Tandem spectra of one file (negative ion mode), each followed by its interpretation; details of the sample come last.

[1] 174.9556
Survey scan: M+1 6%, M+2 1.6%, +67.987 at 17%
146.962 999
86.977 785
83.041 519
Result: Reads as inorganic or metal-containing ion. This scan alone may not settle the call. tR 851 s. CE 15.

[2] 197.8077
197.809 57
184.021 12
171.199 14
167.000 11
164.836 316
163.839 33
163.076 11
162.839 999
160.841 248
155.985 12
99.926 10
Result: Reads as inorganic or metal-containing ion. tR 814 s. CE 15.

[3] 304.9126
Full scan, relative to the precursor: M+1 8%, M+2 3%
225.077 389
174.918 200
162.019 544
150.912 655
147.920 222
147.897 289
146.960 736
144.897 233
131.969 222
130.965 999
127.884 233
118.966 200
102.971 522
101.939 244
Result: Reads as inorganic or metal-containing ion. This scan alone may not settle the call. tR 810 s. CE 15.

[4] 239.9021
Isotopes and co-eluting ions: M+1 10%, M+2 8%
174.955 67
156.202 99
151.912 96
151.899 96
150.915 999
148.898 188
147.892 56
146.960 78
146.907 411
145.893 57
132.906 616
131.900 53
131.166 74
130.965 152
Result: Reads as inorganic or metal-containing ion. This scan alone may not settle the call. tR 819 s. CE 15.

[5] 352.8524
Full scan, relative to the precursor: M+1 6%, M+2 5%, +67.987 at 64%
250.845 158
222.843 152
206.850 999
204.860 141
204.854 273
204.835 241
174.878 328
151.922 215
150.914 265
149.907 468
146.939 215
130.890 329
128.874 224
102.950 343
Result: Reads as inorganic or metal-containing ion. This scan alone may not settle the call. tR 831 s. CE 15.

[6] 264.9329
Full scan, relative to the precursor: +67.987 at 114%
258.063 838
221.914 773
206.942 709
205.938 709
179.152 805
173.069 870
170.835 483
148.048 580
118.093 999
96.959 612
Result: Reads as inorganic or metal-containing ion. This scan alone may not settle the call. tR 728 s. CE 15.

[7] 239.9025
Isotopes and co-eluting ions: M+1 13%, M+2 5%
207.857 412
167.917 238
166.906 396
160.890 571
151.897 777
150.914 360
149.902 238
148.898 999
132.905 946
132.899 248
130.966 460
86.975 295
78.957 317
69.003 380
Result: Reads as inorganic or metal-containing ion. This scan alone may not settle the call. tR 859 s. CE 15.

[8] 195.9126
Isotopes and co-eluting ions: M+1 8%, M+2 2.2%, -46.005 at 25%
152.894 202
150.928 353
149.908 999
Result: Ion formula probably C5HCl3NO-. This scan alone may not settle the call. tR 854 s. CE 15.

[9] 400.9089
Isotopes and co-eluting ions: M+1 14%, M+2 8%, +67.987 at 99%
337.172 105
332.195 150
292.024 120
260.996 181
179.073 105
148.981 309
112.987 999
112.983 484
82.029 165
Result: Reads as salt cluster ion (C6H6O12Na4K-). This scan alone may not settle the call. tR 756 s. CE 15.

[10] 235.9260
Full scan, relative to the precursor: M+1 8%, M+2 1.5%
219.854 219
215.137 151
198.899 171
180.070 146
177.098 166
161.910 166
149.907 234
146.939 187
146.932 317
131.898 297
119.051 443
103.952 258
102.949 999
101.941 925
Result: Reads as inorganic or metal-containing ion. This scan alone may not settle the call. tR 822 s. CE 15.

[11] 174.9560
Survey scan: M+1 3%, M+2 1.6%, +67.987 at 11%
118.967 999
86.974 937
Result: Reads as inorganic or metal-containing ion. This scan alone may not settle the call. tR 827 s. CE 15.

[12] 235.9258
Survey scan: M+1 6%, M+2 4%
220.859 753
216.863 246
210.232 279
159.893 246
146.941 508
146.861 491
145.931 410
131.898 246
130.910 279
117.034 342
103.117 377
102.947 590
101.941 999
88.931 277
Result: Reads as inorganic or metal-containing ion. This scan alone may not settle the call. tR 861 s. CE 15.

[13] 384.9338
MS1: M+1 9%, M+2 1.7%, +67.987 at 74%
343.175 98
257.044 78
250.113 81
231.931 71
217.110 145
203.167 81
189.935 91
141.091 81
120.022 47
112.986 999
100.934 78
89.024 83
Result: Reads as inorganic or metal-containing ion. This scan alone may not settle the call. tR 794 s. CE 15.

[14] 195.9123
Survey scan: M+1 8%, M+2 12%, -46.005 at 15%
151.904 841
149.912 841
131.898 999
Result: Ion formula probably C5HCl3NO-. This scan alone may not settle the call. Some main peaks are unassigned, so the spectrum may be mixed. tR 871 s. CE 15.

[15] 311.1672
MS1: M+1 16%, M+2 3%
311.166 828 precursor
191.032 36
185.007 139
184.019 56
184.014 51
183.012 999 C8H7O3S-
170.006 35
164.927 29
154.909 27
130.970 21
122.027 28
120.938 31
119.050 100 C8H7O-
86.977 44
Result: Ion C17H27O3S-, likely [M-H]- of C17H28O3S; structure open. Likely class: Benzene and substituted derivatives. This scan alone may not settle the call. tR 806 s. CE 15.
Possible structures for C17H28O3S [M-H]- (probability): 4-undecylbenzenesulfonic acid, CCCCCCCCCCCc1ccc(S(=O)(=O)O)cc1 (0.18); something else (0.82)

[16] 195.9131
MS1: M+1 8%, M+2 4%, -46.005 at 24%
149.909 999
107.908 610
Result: Reads as inorganic or metal-containing ion. This scan alone may not settle the call. tR 846 s. CE 15.

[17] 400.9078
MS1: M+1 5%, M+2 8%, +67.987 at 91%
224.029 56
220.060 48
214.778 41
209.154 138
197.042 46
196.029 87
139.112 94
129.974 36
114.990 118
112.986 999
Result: Reads as inorganic or metal-containing ion. This scan alone may not settle the call. tR 799 s. CE 15.

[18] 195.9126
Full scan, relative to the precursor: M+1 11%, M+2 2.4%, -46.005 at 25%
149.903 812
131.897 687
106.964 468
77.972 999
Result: Ion formula C5HCl3NO-; adduct and structure open. This scan alone may not settle the call. Some main peaks are unassigned, so the spectrum may be mixed. tR 838 s. CE 15.

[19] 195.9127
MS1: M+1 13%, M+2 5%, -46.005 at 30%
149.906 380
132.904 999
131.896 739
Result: Reads as iron adduct ion (FeC2H4O5S-). tR 832 s. CE 15.

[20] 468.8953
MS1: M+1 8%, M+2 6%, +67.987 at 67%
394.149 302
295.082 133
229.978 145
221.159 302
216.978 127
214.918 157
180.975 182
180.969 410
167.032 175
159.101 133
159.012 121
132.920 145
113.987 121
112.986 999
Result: Reads as inorganic or metal-containing ion. This scan alone may not settle the call. tR 762 s. CE 15.

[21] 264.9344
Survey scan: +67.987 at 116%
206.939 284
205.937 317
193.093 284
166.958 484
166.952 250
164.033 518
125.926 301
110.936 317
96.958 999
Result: Reads as inorganic or metal-containing ion. This scan alone may not settle the call. tR 672 s. CE 15.

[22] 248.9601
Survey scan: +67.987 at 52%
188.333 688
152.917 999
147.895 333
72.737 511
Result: Reads as inorganic or metal-containing ion. This scan alone may not settle the call. tR 864 s. CE 15.

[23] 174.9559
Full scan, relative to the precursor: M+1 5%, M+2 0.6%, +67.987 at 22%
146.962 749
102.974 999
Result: Ion formula probably CH5O6P2-. Some main peaks are unassigned, so the spectrum may be mixed. tR 859 s. CE 15.

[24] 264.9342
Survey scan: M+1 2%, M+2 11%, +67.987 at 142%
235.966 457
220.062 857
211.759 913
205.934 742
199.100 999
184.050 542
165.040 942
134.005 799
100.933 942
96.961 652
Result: Reads as inorganic or metal-containing ion. This scan alone may not settle the call. tR 771 s. CE 15.

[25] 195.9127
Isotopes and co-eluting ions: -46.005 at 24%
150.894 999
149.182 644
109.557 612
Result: Ion formula C5HCl3NO-; adduct and structure open. This scan alone may not settle the call. Some main peaks are unassigned, so the spectrum may be mixed. tR 824 s. CE 15.

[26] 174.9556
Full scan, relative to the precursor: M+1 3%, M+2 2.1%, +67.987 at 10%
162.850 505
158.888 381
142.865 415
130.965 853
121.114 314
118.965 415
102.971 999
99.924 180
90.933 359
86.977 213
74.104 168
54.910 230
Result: Reads as inorganic or metal-containing ion. This scan alone may not settle the call. tR 806 s. CE 15.

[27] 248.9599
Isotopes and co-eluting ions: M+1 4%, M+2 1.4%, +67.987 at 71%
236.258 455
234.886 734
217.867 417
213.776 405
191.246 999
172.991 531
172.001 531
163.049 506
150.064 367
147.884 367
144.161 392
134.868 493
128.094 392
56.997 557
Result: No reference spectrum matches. Formula: undetermined. tR 801 s. CE 15.

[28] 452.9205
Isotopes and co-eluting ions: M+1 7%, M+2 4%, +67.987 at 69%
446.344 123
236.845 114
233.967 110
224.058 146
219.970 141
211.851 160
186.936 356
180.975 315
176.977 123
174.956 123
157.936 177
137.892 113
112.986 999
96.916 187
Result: Reads as inorganic or metal-containing ion. This scan alone may not settle the call. tR 804 s. CE 15.

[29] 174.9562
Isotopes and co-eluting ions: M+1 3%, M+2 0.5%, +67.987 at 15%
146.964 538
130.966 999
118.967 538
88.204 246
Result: Reads as inorganic or metal-containing ion. This scan alone may not settle the call. tR 866 s. CE 15.

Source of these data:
Acquired on: Waters SYNAPT G2-S
